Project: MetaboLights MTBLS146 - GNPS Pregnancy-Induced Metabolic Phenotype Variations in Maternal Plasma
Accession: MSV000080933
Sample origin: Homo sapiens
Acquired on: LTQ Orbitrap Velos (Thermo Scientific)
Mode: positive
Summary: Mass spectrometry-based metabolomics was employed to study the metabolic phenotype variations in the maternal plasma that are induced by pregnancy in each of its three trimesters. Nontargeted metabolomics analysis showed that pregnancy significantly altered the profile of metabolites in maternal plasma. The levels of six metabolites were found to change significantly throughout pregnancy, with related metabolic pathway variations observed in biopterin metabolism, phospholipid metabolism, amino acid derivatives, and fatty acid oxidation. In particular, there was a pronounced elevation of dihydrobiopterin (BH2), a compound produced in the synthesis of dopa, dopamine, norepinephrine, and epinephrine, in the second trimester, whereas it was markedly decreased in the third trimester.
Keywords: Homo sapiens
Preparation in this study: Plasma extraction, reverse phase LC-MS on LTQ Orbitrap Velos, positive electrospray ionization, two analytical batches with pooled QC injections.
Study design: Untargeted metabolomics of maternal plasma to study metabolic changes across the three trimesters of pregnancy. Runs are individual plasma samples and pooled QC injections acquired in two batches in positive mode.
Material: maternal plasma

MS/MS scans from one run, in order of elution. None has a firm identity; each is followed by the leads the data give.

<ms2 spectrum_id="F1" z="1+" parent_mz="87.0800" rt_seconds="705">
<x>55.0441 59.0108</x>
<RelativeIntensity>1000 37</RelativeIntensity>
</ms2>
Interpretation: Ion formula probably C5H11O+. Much of the strong signal is not assigned to this ion.

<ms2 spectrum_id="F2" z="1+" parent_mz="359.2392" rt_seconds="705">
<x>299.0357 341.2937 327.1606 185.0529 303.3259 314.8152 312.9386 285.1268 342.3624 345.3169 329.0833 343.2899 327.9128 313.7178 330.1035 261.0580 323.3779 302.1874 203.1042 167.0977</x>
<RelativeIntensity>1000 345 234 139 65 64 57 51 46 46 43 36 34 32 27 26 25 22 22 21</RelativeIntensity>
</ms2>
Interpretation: Reads as siloxane background ion. A better scan would help confirm this.

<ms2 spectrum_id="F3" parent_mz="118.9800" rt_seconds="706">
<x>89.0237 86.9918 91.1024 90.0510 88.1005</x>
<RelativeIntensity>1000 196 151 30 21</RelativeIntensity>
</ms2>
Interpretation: Reads as inorganic or metal-containing ion. A better scan would help confirm this.

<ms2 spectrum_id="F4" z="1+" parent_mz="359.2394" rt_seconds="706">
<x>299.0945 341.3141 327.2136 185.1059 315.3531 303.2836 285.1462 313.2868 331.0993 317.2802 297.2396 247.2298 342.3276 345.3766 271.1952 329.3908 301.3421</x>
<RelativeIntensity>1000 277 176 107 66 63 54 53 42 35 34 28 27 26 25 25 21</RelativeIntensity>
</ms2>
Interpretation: Reads as siloxane background ion. A better scan would help confirm this.

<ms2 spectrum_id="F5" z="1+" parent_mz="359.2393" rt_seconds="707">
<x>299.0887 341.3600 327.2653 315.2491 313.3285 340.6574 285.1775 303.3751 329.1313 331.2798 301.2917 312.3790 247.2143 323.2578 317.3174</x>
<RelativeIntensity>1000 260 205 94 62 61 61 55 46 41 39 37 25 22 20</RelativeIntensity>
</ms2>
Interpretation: Reads as siloxane background ion. A better scan would help confirm this.

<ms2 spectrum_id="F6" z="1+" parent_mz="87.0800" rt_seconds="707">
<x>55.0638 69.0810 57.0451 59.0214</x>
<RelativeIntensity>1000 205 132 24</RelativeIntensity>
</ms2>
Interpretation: The ion is C5H11O+. A better scan would help confirm this. Much of the strong signal is not assigned to this ion.

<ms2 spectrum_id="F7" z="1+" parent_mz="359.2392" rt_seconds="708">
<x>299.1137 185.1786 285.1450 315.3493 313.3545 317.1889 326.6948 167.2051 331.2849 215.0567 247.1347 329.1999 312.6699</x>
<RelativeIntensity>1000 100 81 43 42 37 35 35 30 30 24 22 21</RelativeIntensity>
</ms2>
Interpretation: Reads as siloxane background ion. A better scan would help confirm this.

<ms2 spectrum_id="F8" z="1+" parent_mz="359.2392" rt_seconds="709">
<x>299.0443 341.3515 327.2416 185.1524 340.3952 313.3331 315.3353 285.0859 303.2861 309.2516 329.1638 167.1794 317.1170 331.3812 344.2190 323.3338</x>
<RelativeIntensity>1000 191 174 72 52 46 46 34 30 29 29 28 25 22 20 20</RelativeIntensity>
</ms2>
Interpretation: Reads as siloxane background ion. A better scan would help confirm this.

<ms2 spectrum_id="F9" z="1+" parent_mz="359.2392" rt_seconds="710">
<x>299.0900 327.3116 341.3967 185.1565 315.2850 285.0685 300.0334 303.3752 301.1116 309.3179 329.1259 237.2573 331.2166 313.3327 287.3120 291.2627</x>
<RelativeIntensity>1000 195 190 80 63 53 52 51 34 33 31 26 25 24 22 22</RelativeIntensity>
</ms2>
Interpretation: Reads as siloxane background ion. A better scan would help confirm this.

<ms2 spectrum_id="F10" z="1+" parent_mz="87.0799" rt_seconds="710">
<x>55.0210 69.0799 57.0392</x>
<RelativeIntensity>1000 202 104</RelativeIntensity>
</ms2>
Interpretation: Ion formula probably C5H11O+. A better scan would help confirm this. Much of the strong signal is not assigned to this ion.

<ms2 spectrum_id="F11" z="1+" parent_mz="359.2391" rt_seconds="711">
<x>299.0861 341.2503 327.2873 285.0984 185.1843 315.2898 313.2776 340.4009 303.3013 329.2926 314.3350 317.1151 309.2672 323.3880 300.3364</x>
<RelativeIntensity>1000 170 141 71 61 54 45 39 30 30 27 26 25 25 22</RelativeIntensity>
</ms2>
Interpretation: Reads as siloxane background ion. A better scan would help confirm this.

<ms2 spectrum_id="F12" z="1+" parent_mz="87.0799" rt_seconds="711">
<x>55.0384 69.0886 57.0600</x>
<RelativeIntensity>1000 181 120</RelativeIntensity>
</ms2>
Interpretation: Ion formula probably C5H11O+. A better scan would help confirm this. Much of the strong signal is not assigned to this ion.

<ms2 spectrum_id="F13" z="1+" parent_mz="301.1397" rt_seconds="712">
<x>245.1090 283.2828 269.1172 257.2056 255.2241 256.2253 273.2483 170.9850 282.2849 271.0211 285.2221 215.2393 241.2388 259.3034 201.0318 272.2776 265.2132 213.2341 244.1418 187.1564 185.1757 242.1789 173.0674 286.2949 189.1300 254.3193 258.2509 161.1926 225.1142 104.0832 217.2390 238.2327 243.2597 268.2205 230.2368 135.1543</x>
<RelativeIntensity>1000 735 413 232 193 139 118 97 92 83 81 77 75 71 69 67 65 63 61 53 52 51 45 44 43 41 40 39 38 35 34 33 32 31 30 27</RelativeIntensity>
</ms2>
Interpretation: Ion formula probably C16H22NaO4+. Another ion of the same compound would help confirm this. Much of the strong signal is not assigned to this ion.

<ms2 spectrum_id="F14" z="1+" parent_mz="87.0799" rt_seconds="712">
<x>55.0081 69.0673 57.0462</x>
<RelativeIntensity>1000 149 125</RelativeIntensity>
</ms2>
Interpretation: The ion is C5H11O+. A better scan would help confirm this. Much of the strong signal is not assigned to this ion.

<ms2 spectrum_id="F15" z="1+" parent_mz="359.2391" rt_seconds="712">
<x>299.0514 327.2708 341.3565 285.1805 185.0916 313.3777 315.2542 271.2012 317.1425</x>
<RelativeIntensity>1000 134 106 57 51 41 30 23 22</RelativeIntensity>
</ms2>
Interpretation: Reads as siloxane background ion. A better scan would help confirm this.
